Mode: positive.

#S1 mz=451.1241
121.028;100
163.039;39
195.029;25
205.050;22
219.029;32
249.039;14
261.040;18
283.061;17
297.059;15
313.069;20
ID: [M+H]+ of C21H22O11; best candidate, uncertain: 6C-glucosyl-2-hydroxynaringenin, O=C(CC(=O)c1c(O)cc(O)c(C2OC(CO)C(O)C(O)C2O)c1O)c1ccc(O)cc1. Retention 2.1 min.
Fragment ions: 121.028: C7H5O2+ | 163.039: C9H7O3+ | 195.029: C9H7O5+ | 205.050: C11H9O4+ | 219.029: C11H7O5+ | 249.039: C12H9O6+ | 261.040: C13H9O6+ (loss of C8H14O5) | 283.061: C16H11O5+ (loss of C5H12O6)
Ranked candidates for C21H22O11 [M+H]+: 6C-glucosyl-2-hydroxynaringenin, O=C(CC(=O)c1c(O)cc(O)c(C2OC(CO)C(O)C(O)C2O)c1O)c1ccc(O)cc1 56% | O=C1CC(O)(c2ccc(O)cc2)Oc2c1c(O)cc(O)c2C1OC(CO)C(O)C(O)C1O 5% | something else 39%

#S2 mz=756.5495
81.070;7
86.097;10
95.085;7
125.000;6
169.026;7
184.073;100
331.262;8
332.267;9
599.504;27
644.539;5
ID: Likely formula C42H78NO8P ([M+H]+, ion C42H79NO8P+). Class: Glycerophospholipids. Retention 5.7 min.
Fragment ions: 81.070: C6H9+ | 86.097: C5H12N+ | 95.085: C7H11+ | 125.000: C2H6O4P+ | 169.026: C4H10O5P+ | 184.073: C5H15NO4P+ | 331.262: C22H35O2+ | 599.504: C39H67O4+ (loss of C3H12NO4P) | 644.539: C37H75NO5P+ (loss of C5H4O3)

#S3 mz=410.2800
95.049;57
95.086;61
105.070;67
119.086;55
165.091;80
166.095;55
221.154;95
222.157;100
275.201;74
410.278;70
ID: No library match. No formula scored well. By mass alone: 119.086 C9H11+, 105.070 C8H9+, 95.086 C7H11+, 95.049 C6H7O+. Retention 5.3 min.

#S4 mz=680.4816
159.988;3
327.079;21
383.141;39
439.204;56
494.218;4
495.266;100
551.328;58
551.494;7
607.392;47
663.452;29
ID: Likely Tris(2,4-di-tert-butylphenyl)phosphate, CC(C)(C)c1ccc(OP(=O)(Oc2ccc(C(C)(C)C)cc2C(C)(C)C)Oc2ccc(C(C)(C)C)cc2C(C)(C)C)c(C(C)(C)C)c1 (C42H63O4P, [M+NH4]+). Class: Organic phosphoric acids and derivatives. Retention 5.5 min.
Fragment ions: 383.141: C22H24O4P+ | 439.204: C26H32O4P+ | 495.266: C30H40O4P+ (loss of C12H27N) | 551.328: C34H48O4P+ (loss of C8H19N) | 607.392: C38H56O4P+ (loss of C4H11N) | 663.452: C42H64O4P+ (loss of NH3)
Ranked candidates for C42H63O4P [M+NH4]+: Tris(2,4-di-tert-butylphenyl)phosphate, CC(C)(C)c1ccc(OP(=O)(Oc2ccc(C(C)(C)C)cc2C(C)(C)C)Oc2ccc(C(C)(C)C)cc2C(C)(C)C)c(C(C)(C)C)c1 83% | something else 17%

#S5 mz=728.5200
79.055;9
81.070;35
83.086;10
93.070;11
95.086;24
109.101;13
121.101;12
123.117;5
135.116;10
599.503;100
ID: [M+NH4]+ of C40H71O8P; probably CCCCCC=CCC=CCCCCCCCC(=O)OCC(COP(=O)(O)OC)OC(=O)CCCCCCCC=CCC=CCCCCC or a near isomer. Class: Glycerophospholipids. Retention 7.7 min.
Fragment ions: 79.055: C6H7+ | 81.070: C6H9+ | 83.086: C6H11+ | 93.070: C7H9+ | 95.086: C7H11+ | 109.101: C8H13+ | 121.101: C9H13+ | 123.117: C9H15+ | 135.116: C10H15+ | 599.503: C39H67O4+ (loss of CH8NO4P)
Ranked candidates for C40H71O8P [M+NH4]+: CCCCCC=CCC=CCCCCCCCC(=O)OCC(COP(=O)(O)OC)OC(=O)CCCCCCCC=CCC=CCCCCC 73% | CCC=CCC=CCC=CCCCCCCCCCC(=O)OC(COC(=O)CCCCCCCC=CCCCCCC)COP(=O)(O)OC 3% | something else 24%

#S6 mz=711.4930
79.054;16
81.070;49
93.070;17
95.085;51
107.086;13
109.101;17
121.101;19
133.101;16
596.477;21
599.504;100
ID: Tentatively CCCCCC=CCC=CCCCCCCCC(=O)OCC(COP(=O)(O)OC)OC(=O)CCCCCCCC=CCC=CCCCCC or a related isomer (C40H71O8P, [M+H]+). Class: Glycerophospholipids. Retention 5.4 min.
Fragment ions: 79.054: C6H7+ | 81.070: C6H9+ | 93.070: C7H9+ | 95.085: C7H11+ | 107.086: C8H11+ | 109.101: C8H13+ | 121.101: C9H13+ | 133.101: C10H13+ | 599.504: C39H67O4+ (loss of CH5O4P)
Ranked candidates for C40H71O8P [M+H]+: CCCCCC=CCC=CCCCCCCCC(=O)OCC(COP(=O)(O)OC)OC(=O)CCCCCCCC=CCC=CCCCCC 56% | something else 44%

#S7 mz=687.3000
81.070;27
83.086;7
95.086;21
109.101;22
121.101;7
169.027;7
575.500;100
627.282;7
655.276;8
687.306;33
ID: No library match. No formula scored well. By mass alone: 121.101 C9H13+, 109.101 C8H13+, 95.086 C7H11+, 83.086 C6H11+, 81.070 C6H9+. Retention 5.5 min.

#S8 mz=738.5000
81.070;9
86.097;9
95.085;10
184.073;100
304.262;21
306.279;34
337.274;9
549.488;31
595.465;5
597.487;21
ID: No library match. No formula scored well. By mass alone: 95.085 C7H11+, 86.097 C5H12N+, 81.070 C6H9+. Retention 5.4 min.

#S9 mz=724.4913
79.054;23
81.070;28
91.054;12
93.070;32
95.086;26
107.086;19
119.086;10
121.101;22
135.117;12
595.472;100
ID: Best ion formula, uncertain: C40H71NO8P+. Retention 7.7 min.
Fragment ions: 79.054: C6H7+ | 81.070: C6H9+ | 91.054: C7H7+ | 93.070: C7H9+ | 95.086: C7H11+ | 107.086: C8H11+ | 119.086: C9H11+ | 121.101: C9H13+ | 135.117: C10H15+

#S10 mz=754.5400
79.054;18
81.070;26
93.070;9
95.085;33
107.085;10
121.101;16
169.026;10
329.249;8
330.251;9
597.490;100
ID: Likely the lipid PA 39:5 (C42H73O8P, [M+NH4]+). Retention 6.2 min.
Fragment ions: 79.054: C6H7+ | 81.070: C6H9+ | 93.070: C7H9+ | 95.085: C7H11+ | 107.085: C8H11+ | 121.101: C9H13+ | 169.026: C4H10O5P+ | 329.249: C22H33O2+ | 597.490: C39H65O4+ (loss of C3H12NO4P)

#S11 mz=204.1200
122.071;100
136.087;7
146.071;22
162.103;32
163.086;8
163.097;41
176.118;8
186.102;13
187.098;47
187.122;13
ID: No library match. No formula scored well. By mass alone: 122.071 C6H8N3+. Retention 7.7 min.

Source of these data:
Organism: Cucumis melo
Instrument: q-exactive
Study design: Melon seeds were treated with Bacillus subtilis 3610 or left untreated, and the metabolome of the resulting adult plants was sampled by part (leaf, stem, root) for 3D molecular cartography. The design compares bacterized and control plants within each plant part.
Time: 45 days plant
Material: stem
Treatment: untreated seeds (control)
Study: Bacterized plants 2 - control and 3610
Accession: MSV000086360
